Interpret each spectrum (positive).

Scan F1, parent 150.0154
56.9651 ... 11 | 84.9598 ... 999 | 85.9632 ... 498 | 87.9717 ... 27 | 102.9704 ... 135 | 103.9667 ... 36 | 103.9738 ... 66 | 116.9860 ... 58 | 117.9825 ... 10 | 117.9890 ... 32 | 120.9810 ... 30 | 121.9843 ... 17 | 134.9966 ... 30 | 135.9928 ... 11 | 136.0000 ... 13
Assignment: Reads as inorganic or metal-containing ion. Confidence 0.80. It comes off at 25.0 min.

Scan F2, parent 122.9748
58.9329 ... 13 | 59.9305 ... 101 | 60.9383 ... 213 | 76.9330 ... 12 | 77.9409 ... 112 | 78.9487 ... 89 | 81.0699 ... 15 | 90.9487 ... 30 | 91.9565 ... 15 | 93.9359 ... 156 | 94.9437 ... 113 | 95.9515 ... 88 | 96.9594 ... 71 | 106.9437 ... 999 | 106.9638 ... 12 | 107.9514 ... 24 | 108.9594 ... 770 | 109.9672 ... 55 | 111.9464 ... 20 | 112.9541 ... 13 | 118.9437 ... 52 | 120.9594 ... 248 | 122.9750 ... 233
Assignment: Reads as inorganic or metal-containing ion. Confidence 0.80. It comes off at 25.0 min.

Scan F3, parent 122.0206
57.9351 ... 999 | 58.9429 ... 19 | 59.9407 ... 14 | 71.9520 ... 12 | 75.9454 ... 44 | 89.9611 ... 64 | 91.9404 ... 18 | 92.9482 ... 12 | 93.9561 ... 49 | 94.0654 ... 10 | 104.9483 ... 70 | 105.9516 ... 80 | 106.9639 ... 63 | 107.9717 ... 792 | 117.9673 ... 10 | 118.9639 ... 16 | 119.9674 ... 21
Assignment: Reads as inorganic or metal-containing ion. Confidence 0.80. It comes off at 25.0 min.

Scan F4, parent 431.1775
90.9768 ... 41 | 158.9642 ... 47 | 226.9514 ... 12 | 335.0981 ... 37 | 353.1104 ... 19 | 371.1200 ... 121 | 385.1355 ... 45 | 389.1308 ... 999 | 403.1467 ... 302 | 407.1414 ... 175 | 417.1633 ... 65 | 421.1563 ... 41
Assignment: Precursor loses C2H4 to 403.1467, C3H6 to 389.1308. Candidate ion formulas, none certain: C17H27N4O9+ (score 0.28, explains 70%). It comes off at 25.0 min.

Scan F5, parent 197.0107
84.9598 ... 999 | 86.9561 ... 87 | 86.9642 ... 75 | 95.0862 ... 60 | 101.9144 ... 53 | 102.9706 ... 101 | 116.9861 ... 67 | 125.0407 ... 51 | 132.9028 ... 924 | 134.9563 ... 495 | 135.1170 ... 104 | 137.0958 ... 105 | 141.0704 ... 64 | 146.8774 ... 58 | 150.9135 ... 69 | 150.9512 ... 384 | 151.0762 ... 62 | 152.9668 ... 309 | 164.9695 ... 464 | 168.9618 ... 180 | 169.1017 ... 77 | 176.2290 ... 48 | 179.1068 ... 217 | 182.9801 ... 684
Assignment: Reads as inorganic or metal-containing ion. Confidence 0.80. It comes off at 25.0 min.

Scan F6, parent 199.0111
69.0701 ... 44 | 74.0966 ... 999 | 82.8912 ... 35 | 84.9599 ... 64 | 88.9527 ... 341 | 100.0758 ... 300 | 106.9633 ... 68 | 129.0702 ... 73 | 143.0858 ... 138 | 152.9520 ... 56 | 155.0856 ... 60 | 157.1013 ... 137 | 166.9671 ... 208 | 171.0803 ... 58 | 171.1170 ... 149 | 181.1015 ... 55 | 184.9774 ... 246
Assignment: Reads as inorganic or metal-containing ion. This scan alone may not settle the call. Confidence 0.78. It comes off at 25.0 min.

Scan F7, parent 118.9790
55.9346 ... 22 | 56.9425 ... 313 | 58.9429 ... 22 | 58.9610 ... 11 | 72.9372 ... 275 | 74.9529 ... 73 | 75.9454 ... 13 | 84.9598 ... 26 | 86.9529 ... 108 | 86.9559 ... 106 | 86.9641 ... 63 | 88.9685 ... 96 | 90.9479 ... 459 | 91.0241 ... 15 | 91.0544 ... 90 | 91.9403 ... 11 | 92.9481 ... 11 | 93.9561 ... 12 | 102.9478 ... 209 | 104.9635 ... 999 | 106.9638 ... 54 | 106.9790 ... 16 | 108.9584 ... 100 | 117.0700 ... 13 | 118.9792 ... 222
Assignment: Reads as inorganic or metal-containing ion. Confidence 0.80. It comes off at 25.0 min.

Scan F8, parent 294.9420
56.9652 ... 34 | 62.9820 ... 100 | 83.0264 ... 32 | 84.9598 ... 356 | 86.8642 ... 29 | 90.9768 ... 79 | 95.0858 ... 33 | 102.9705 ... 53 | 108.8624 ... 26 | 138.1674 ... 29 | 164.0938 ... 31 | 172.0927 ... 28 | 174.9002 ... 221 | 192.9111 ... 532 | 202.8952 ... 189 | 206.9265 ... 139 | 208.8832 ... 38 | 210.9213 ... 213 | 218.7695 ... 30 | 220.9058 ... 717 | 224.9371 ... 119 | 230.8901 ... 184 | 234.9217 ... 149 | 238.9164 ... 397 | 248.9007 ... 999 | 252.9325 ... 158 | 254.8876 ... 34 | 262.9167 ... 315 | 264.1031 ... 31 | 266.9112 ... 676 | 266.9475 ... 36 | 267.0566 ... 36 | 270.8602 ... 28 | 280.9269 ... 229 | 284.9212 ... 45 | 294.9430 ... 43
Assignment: Reads as inorganic or metal-containing ion. Confidence 0.80. It comes off at 25.0 min.

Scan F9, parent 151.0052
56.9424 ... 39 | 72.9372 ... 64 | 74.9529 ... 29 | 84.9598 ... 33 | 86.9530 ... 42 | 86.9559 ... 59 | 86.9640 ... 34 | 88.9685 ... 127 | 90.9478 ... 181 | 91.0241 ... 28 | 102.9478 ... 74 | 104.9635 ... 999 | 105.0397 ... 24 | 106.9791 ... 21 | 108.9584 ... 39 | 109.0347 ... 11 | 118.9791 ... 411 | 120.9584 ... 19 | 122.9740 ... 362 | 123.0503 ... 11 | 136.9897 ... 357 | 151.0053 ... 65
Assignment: Reads as inorganic or metal-containing ion. Confidence 0.80. It comes off at 25.0 min.

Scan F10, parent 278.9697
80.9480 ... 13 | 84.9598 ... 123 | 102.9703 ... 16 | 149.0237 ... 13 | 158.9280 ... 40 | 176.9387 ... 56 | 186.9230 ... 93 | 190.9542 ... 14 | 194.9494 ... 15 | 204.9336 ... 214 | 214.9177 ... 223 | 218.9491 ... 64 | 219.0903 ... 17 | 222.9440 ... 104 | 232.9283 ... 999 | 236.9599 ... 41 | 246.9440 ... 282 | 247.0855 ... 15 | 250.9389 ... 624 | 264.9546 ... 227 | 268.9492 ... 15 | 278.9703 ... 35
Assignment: Reads as inorganic or metal-containing ion. Confidence 0.80. It comes off at 25.0 min.

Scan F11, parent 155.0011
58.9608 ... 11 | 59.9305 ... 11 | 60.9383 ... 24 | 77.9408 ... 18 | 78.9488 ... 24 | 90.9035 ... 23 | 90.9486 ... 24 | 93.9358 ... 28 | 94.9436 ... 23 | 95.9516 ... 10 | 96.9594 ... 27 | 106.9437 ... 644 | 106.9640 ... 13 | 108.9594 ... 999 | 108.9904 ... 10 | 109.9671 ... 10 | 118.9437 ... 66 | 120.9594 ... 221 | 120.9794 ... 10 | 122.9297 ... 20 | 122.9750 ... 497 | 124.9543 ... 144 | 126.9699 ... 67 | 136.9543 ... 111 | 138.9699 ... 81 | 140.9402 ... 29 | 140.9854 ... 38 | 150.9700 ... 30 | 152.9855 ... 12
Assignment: Precursor loses CH4O to 122.9750, C2H6O to 108.9594. It comes off at 25.0 min.

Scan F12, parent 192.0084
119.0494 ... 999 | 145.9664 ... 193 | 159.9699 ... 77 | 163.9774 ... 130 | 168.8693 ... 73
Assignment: Reads as inorganic or metal-containing ion. Confidence 0.80. It comes off at 25.0 min.

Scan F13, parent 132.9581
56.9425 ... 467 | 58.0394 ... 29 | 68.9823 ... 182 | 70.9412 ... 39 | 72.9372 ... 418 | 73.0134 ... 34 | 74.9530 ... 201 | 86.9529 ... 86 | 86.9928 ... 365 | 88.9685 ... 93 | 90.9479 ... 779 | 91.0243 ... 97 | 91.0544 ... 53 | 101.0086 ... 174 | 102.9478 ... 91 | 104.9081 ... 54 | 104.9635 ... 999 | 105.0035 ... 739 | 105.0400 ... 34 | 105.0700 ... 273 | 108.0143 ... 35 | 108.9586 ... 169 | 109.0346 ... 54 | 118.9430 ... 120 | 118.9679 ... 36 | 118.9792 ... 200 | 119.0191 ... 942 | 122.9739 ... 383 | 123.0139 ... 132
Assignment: Reads as inorganic or metal-containing ion. Confidence 0.80. It comes off at 25.0 min.

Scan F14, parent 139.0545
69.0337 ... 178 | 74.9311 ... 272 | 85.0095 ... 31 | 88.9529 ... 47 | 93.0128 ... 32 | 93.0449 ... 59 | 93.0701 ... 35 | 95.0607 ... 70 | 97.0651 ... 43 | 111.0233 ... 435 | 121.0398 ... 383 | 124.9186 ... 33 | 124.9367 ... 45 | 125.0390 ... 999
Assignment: Precursor loses C2H4 to 111.0233. It comes off at 25.0 min.

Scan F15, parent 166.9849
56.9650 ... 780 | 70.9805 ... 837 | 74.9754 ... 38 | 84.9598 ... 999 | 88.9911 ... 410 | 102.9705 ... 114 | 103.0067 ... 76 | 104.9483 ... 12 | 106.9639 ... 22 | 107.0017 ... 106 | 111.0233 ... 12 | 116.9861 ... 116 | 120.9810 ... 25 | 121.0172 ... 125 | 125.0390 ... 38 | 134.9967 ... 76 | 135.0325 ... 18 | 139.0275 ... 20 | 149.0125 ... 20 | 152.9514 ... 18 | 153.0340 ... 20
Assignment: Reads as inorganic or metal-containing ion. Confidence 0.80. It comes off at 25.0 min.

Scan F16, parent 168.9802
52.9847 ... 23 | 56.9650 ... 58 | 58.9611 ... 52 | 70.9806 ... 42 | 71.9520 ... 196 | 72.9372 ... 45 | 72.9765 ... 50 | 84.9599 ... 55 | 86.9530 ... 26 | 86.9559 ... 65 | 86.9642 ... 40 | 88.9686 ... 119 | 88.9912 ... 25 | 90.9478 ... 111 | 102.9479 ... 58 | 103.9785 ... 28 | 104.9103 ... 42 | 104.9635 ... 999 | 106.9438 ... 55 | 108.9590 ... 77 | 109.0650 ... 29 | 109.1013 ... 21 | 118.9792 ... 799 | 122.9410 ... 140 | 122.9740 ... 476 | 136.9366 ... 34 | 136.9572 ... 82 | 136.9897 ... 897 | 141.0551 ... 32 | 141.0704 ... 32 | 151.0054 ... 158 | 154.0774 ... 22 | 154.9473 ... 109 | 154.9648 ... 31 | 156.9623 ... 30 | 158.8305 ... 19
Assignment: Reads as inorganic or metal-containing ion. Confidence 0.80. It comes off at 25.1 min.

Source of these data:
MS platform: Q Exactive HF
Extract: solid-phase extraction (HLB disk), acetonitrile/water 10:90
Method: LC-HRMS Q Exactive HF, positive mode
Setting: river, Luxembourg monitoring
Material: river surface water
Title: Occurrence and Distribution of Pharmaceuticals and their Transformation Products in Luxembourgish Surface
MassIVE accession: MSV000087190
